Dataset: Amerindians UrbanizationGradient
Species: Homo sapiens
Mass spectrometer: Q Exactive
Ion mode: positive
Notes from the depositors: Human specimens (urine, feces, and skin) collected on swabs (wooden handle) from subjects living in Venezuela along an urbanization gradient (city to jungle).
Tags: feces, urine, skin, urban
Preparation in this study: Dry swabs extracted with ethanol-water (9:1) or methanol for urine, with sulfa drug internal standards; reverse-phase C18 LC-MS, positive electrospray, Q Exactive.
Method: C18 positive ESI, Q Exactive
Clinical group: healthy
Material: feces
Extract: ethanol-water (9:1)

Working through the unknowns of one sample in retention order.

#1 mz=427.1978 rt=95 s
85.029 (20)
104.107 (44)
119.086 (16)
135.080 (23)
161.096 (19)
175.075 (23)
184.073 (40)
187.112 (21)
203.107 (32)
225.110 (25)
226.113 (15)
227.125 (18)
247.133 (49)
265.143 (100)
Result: Ranked ion formulas (unconfirmed): C22H27N4O5+ 0.57. If right, neutral C22H26N4O5, [M+H]+. Assuming C22H27N4O5+: fragment formulas: 247.133 C15H19O3+, 203.107 C13H15O2+, 187.112 C13H15O+, 175.075 C11H11O2+, 161.096 C11H13O+, 135.080 C9H11O+, 119.086 C9H11+, 104.107 C5H14NO+, 85.029 C4H5O2+. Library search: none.

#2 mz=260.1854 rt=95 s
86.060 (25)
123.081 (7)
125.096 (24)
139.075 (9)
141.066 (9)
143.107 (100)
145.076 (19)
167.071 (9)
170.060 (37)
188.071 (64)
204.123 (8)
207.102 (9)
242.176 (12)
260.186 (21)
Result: Tentative composition C13H26NO4+.
Peak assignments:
- 86.060 C4H8NO+
- 139.075 C8H11O2+
- 143.107 C8H15O2+
- 204.123 C9H18NO4+ loss of C4H8
- 242.176 C13H24NO3+ loss of H2O
- 260.186 precursor

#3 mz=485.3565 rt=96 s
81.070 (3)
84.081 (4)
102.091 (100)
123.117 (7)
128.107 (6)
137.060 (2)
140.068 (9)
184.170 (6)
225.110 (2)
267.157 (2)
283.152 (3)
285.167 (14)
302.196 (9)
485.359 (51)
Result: [M+H]+ of C26H48N2O6, probably CC1(C)CC(OC(=O)CCC(=O)OC2CC(C)(C)N(CCO)C(C)(C)C2)CC(C)(C)N1CCO.
Peak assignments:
- 102.091 C5H12NO+
- 123.117 C9H15+
- 128.107 C7H14NO+
- 184.170 C11H22NO+ (*C1CC(C)(C)N(CCO)C(C)(C)C1)
- 302.196 C15H28NO5+ (*OC(=O)CCC(=O)OC1CC(C)(C)N(CCO)C(C)(C)C1)
- 485.359 precursor
Chance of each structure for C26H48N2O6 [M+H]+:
- CC1(C)CC(OC(=O)CCC(=O)OC2CC(C)(C)N(CCO)C(C)(C)C2)CC(C)(C)N1CCO 0.71
- CCON1C(C)(C)CC(OC(=O)CCC(=O)OC2CC(C)(C)N(OCC)C(C)(C)C2)CC1(C)C 0.04
- none of these 0.25

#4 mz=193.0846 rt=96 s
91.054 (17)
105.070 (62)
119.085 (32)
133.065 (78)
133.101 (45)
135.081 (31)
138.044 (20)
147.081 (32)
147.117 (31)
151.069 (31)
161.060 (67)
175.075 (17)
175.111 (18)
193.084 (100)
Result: Neutral losses: C2H2O3 to 119.085. Small ions: 135.081 C9H11O+, 119.085 C9H11+, 105.070 C8H9+, 91.054 C7H7+. No formula scored well. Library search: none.

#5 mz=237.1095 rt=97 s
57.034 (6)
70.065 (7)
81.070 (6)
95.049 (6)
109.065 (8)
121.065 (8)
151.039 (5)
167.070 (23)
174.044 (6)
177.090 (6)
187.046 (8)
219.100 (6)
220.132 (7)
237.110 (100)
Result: Neutral losses: H2O to 219.100. Small ions: 109.065 C7H9O+, 95.049 C6H7O+, 81.070 C6H9+, 70.065 C4H8N+, 57.034 C3H5O+. No formula scored well. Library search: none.

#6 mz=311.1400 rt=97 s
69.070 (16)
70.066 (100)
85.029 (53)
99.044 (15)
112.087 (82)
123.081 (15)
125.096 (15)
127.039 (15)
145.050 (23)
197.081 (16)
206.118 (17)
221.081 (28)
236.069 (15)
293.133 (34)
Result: Small ions: 127.039 C6H7O3+, 112.087 C5H10N3+, 99.044 C5H7O2+, 85.029 C4H5O2+, 70.066 C4H8N+, 69.070 C5H9+. No formula scored well. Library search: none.

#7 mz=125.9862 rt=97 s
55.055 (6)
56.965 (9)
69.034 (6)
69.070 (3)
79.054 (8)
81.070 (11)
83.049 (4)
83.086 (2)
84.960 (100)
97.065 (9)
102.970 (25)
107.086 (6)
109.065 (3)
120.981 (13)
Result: Probably not a sample metabolite as such: calcium adduct ion, CaC3H4NO2+.

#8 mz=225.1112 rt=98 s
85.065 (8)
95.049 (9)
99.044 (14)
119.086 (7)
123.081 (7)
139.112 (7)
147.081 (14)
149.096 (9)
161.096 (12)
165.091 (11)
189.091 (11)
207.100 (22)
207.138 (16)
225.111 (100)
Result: Neutral losses: H2O to 207.100, 2 H2O to 189.091, C2H4O2 to 165.091, CH2O2 + H2O to 161.096. Small ions: 139.112 C9H15O+, 119.086 C9H11+, 99.044 C5H7O2+, 85.065 C5H9O+. No formula scored well. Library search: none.
